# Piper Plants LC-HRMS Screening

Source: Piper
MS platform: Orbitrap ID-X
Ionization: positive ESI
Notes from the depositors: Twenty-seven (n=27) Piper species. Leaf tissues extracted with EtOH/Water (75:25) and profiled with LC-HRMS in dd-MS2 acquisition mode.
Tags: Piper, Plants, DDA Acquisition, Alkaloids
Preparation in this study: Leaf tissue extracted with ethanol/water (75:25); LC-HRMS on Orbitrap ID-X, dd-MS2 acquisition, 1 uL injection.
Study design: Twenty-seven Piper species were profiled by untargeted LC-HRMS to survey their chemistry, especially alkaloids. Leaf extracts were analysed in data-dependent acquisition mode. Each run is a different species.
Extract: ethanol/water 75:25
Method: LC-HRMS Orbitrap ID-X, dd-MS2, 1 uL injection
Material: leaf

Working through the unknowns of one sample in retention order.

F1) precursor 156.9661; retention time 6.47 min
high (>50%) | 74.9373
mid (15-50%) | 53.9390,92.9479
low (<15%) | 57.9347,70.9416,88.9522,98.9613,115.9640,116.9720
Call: Reads as inorganic or metal-containing ion. Confidence 0.80.

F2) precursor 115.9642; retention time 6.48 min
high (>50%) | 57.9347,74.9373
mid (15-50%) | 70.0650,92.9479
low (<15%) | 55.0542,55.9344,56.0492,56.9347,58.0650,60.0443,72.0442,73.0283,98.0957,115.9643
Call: Reads as nickel adduct ion (NiC2H4NO+). Confidence 0.86.

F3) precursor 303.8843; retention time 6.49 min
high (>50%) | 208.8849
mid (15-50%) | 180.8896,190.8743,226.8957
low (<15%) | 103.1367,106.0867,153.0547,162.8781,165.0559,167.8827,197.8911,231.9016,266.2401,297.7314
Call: Reads as inorganic or metal-containing ion. Confidence 0.80.

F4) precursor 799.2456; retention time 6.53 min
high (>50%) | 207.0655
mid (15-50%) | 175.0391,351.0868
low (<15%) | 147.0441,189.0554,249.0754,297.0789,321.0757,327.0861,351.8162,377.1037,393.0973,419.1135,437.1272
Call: Ion formula probably C39H43O18+. Confidence 0.88.
Assigned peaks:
419.1135 = C24H19O7+
393.0973 = C22H17O7+
351.0868 = C20H15O6+
327.0861 = C18H15O6+
321.0757 = C19H13O5+
249.0754 = C13H13O5+
207.0655 = C11H11O4+
189.0554 = C11H9O3+
175.0391 = C10H7O3+
147.0441 = C9H7O2+
Chance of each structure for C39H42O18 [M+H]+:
COc1cc(C=CC(=O)Oc2ccc(C3=CC(=O)c4c(cc(O)c(C5OC(CO)C(O)C(O)C5OC5OC(CO)C(O)C(O)C5O)c4O)C3)cc2)cc(OC)c1O, p=0.10
none of these, p=0.90

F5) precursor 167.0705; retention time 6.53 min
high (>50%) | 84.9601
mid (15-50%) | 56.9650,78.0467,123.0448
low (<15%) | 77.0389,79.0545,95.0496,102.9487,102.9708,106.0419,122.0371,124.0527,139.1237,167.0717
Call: Ion formula C9H11O3+; adduct and structure open. This scan alone may not settle the call. Some main peaks are unassigned, so the spectrum may be mixed.

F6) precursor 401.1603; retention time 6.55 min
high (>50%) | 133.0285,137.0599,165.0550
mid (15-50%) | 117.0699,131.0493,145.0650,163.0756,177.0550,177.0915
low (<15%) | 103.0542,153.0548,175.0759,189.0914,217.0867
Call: Ion formula probably C22H25O7+. Confidence 0.59.
Assigned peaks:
217.0867 = C13H13O3+
177.0915 = C11H13O2+
177.0550 = C10H9O3+
175.0759 = C11H11O2+
165.0550 = C9H9O3+
163.0756 = C10H11O2+
153.0548 = C8H9O3+
145.0650 = C10H9O+
137.0599 = C8H9O2+
133.0285 = C8H5O2+
131.0493 = C9H7O+
117.0699 = C9H9+

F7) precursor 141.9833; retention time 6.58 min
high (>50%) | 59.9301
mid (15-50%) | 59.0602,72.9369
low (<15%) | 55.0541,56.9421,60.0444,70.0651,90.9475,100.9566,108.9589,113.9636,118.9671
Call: Reads as inorganic or metal-containing ion. Confidence 0.80.

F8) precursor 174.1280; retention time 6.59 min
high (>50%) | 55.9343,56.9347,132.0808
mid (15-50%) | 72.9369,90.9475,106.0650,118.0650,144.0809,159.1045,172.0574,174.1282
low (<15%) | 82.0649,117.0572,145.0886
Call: Ion C12H16N+, likely [M+H]+ of C12H15N; structure open. Confidence 0.78.
Assigned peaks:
174.1282 = C12H16N+ (precursor)
159.1045 = C11H13N+•
145.0886 = C10H11N+•
144.0809 = C10H10N+ (C2H6 lost)
132.0808 = C9H10N+ (C3H6 lost)
118.0650 = C8H8N+ (C4H8 lost)
117.0572 = C8H7N+•
106.0650 = C7H8N+ (C5H8 lost)
82.0649 = C5H8N+ (C7H8 lost)
Chance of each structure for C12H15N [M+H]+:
2,2,4-Trimethyl-1,2-dihydroquinoline, CC1=CC(C)(C)Nc2ccccc21, p=0.45
2,2,3-trimethyl-1H-quinoline, CC1=Cc2ccccc2NC1(C)C, p=0.06
none of these, p=0.49

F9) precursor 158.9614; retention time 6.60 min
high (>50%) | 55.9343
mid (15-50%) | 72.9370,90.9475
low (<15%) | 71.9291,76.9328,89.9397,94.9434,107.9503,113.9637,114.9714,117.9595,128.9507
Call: Reads as inorganic or metal-containing ion. Confidence 0.80.

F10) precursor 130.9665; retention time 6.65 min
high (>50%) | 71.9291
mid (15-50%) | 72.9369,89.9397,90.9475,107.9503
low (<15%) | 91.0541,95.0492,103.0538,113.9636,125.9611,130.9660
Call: Reads as inorganic or metal-containing ion. Confidence 0.80.

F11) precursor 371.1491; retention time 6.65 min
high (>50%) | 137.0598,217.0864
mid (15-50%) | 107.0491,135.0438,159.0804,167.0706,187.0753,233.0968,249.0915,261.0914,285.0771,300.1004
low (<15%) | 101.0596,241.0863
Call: Likely Medioresil, COc1cc(C2OCC3C(c4cc(OC)c(O)c(OC)c4)OCC23)ccc1O or a close isomer (C21H24O7, [M+H-H2O]+). Confidence 0.86.
Assigned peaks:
261.0914 = C18H13O2+
249.0915 = C17H13O2+
241.0863 = C15H13O3+
233.0968 = C17H13O+
217.0864 = C13H13O3+
187.0753 = C12H11O2+
167.0706 = C9H11O3+
159.0804 = C11H11O+
137.0598 = C8H9O2+
135.0438 = C8H7O2+
107.0491 = C7H7O+
101.0596 = C5H9O2+
Chance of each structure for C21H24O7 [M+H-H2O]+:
Medioresil, COc1cc(C2OCC3C(c4cc(OC)c(O)c(OC)c4)OCC23)ccc1O, p=0.20
none of these, p=0.80

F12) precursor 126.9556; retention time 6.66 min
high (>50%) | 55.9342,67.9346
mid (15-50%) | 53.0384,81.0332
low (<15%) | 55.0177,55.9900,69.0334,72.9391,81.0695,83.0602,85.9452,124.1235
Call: No formula scored well. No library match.

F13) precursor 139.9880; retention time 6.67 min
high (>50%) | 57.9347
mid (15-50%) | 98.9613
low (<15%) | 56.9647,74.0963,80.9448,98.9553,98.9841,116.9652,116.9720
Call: Reads as inorganic or metal-containing ion. Confidence 0.80.

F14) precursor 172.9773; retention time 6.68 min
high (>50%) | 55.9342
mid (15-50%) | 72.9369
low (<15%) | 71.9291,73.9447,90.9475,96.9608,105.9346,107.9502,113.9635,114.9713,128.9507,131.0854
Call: Reads as inorganic or metal-containing ion. Confidence 0.80.

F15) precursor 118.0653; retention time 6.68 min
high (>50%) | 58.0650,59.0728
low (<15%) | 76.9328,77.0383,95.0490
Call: Ion formula C8H8N+; adduct and structure open.

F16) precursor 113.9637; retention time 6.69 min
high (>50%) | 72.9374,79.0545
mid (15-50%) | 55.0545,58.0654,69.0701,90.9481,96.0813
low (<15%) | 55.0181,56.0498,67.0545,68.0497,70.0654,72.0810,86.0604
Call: Reads as iron adduct ion (FeC2H4NO+). This scan alone may not settle the call. Confidence 0.95.

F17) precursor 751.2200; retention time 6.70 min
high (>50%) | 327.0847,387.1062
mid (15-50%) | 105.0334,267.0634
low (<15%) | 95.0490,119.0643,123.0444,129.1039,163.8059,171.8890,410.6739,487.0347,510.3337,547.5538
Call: Ion C36H40NaO16+, likely [2M+Na]+ of C18H20O8; structure open. Likely class: Benzene and substituted derivatives. This ion alone may not settle the call. Confidence 0.84.
Assigned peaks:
487.0347 = C18H15O16+
387.1062 = C20H19O8+
327.0847 = C16H16NaO6+
267.0634 = C14H12NaO4+
123.0444 = C7H7O2+
105.0334 = C7H5O+
95.0490 = C6H7O+

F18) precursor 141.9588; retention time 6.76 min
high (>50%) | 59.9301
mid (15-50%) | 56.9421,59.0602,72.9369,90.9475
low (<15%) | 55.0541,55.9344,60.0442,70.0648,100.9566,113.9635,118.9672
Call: Reads as inorganic or metal-containing ion. Confidence 0.80.

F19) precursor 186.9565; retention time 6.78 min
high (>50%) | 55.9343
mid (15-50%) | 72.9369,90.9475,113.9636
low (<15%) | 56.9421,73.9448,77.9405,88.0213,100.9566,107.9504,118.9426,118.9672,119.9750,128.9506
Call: Reads as inorganic or metal-containing ion. Confidence 0.80.

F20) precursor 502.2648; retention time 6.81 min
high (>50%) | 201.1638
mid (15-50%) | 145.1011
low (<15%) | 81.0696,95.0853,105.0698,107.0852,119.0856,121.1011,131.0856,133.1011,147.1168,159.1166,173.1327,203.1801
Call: Ion C24H40NO10+, likely [M+NH4]+ of C24H36O10; structure open. Likely class: Prenol lipids. Confidence 0.83.
Assigned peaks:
203.1801 = C15H23+
201.1638 = C15H21+
173.1327 = C13H17+
159.1166 = C12H15+
147.1168 = C11H15+
145.1011 = C11H13+
121.1011 = C9H13+
107.0852 = C8H11+
95.0853 = C7H11+

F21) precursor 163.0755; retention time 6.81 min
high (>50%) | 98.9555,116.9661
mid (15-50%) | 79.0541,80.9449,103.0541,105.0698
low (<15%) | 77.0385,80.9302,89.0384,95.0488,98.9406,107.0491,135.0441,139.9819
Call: Ion formula C10H11O2+; adduct and structure open. Some main peaks are unassigned, so the spectrum may be mixed.

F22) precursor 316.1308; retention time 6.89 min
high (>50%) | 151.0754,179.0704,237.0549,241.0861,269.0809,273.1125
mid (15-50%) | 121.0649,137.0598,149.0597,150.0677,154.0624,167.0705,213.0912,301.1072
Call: Reads as calcium adduct ion (CaC12H24N2O5+). Confidence 0.59.

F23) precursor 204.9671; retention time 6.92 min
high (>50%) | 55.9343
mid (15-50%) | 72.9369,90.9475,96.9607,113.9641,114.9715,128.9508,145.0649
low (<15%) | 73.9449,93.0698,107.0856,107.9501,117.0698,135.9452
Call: Reads as inorganic or metal-containing ion. Confidence 0.80.

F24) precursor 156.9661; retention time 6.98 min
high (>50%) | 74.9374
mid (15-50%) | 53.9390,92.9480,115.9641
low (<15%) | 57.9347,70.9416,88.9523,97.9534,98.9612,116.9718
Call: Reads as inorganic or metal-containing ion. Confidence 0.80.

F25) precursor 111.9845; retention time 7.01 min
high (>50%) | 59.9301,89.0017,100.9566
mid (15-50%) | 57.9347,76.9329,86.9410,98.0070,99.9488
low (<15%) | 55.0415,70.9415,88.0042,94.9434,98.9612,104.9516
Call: Reads as inorganic or metal-containing ion. Confidence 0.80.

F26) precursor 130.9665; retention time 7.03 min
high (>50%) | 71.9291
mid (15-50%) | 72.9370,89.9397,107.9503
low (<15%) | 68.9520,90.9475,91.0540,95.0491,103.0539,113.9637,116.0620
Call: Reads as inorganic or metal-containing ion. Confidence 0.80.

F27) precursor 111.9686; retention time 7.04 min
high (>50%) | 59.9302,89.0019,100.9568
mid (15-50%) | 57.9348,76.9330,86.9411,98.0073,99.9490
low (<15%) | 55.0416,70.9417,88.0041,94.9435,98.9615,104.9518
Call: Reads as inorganic or metal-containing ion. Confidence 0.80.

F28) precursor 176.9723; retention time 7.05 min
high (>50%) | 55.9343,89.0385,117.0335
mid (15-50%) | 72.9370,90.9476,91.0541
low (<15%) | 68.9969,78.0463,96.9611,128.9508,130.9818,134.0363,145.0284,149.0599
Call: Reads as inorganic or metal-containing ion. Confidence 0.80.

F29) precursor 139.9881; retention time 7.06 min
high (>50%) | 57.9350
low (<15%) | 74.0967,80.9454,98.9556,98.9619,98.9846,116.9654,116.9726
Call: Reads as inorganic or metal-containing ion. Confidence 0.80.
